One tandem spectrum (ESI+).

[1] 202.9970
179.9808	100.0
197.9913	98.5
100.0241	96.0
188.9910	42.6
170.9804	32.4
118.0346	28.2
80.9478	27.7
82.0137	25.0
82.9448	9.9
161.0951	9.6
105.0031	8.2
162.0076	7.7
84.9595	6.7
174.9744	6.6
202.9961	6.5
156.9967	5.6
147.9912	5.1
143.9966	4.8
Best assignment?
Reads as inorganic or metal-containing ion. This scan alone may not settle the call. RT = 48 s
